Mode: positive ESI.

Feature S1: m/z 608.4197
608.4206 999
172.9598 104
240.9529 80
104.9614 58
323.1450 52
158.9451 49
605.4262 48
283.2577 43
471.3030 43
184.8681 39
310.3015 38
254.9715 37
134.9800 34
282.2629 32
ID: Ion formula probably C31H64NO6P2+. This scan alone may not settle the call. RT 470 s.

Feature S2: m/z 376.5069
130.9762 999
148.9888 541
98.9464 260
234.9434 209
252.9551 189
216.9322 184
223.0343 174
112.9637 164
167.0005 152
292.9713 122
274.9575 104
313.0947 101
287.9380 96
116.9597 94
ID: Reads as inorganic or metal-containing ion. (p = 0.80). RT 582 s.

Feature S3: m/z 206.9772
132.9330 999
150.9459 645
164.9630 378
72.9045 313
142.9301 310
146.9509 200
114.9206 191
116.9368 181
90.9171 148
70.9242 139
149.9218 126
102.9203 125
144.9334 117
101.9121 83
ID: Reads as inorganic or metal-containing ion. (p = 0.80). RT 574 s.

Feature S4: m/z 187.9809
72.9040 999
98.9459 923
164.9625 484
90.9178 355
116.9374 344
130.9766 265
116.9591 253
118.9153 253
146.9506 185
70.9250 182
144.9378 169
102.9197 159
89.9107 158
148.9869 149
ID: Reads as inorganic or metal-containing ion. (p = 0.80). RT 579 s.

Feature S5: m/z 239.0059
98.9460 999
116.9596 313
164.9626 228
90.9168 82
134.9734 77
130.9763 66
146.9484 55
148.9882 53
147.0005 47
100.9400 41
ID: Reads as inorganic or metal-containing ion. (p = 0.80). RT 599 s.

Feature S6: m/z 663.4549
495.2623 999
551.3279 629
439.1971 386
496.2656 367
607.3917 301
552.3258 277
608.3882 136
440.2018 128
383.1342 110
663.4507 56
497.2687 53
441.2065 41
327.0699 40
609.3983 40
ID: Precursor loses C4H8 to 607.3917. Ion formula C42H64O4P+; adduct and structure open. This scan alone may not settle the call. RT 508 s.

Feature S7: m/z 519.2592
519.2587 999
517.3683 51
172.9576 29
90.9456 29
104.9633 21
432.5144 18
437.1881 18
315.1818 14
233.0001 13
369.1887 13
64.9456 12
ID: Ion formula C27H34F3N4O3+; adduct and structure open. This scan alone may not settle the call. RT 519 s.

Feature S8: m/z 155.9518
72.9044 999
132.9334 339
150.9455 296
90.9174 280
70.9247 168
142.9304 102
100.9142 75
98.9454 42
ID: Reads as inorganic or metal-containing ion. (p = 0.80). RT 572 s.

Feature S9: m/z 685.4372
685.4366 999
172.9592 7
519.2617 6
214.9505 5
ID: Ion formula C42H63NaO4P+; adduct and structure open. Another ion of the same compound would help confirm this. RT 474 s.

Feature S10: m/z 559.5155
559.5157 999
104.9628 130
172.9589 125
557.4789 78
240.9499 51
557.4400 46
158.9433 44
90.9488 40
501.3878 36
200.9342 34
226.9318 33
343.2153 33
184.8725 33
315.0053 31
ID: Reads as inorganic or metal-containing ion. (p = 0.65). RT 459 s.

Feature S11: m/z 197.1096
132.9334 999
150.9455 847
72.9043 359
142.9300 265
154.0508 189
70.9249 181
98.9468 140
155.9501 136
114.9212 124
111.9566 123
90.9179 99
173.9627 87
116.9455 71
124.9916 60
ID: Reads as inorganic or metal-containing ion. This scan alone may not settle the call. (p = 0.78). RT 589 s.

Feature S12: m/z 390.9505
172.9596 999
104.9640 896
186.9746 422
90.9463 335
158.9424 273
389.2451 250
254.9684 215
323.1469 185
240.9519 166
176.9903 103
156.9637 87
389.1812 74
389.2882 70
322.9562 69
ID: Reads as inorganic or metal-containing ion. (p = 0.80). RT 544 s.

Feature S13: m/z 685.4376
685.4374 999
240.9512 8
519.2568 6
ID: Ion formula C42H63NaO4P+; adduct and structure open. Another ion of the same compound would help confirm this. RT 479 s.

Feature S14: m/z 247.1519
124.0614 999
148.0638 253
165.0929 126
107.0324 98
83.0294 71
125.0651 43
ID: No confident formula. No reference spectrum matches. RT 434 s.

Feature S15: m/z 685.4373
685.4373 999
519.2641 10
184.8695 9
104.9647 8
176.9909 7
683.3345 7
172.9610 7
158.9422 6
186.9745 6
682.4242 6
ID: Ion formula C42H63NaO4P+; adduct and structure open. Another ion of the same compound would help confirm this. RT 443 s.

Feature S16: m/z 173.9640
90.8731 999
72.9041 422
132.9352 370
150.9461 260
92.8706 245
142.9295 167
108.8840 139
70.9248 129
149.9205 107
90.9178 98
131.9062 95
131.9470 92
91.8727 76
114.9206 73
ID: Reads as inorganic or metal-containing ion. (p = 0.80). RT 569 s.

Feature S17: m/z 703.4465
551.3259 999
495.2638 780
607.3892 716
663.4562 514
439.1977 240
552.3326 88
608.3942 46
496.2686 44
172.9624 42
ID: Ion formula probably C42H65NaO5P+. (p = 0.87). RT 511 s.

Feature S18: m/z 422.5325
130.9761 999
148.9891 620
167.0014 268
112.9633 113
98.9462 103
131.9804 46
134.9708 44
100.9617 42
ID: Reads as inorganic or metal-containing ion. (p = 0.80). RT 585 s.

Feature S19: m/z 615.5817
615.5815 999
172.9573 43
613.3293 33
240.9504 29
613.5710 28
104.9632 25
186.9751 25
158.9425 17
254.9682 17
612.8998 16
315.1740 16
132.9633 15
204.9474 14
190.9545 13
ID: Reads as inorganic or metal-containing ion. This scan alone may not settle the call. (p = 0.78). RT 532 s.

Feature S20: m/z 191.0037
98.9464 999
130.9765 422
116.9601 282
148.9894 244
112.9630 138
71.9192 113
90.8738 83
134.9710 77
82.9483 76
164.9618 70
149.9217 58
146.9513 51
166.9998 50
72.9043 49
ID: Reads as inorganic or metal-containing ion. (p = 0.80). RT 578 s.

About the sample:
Source given for the study: Skin microbe isolates
MS platform: impact HD
Medium: TSB
Extract: SPE HLB, 100% MeOH elution
Material: culture extract of skin isolate
Setting: human skin isolate
Project: Human Skin Microbiome Isolates
Keywords: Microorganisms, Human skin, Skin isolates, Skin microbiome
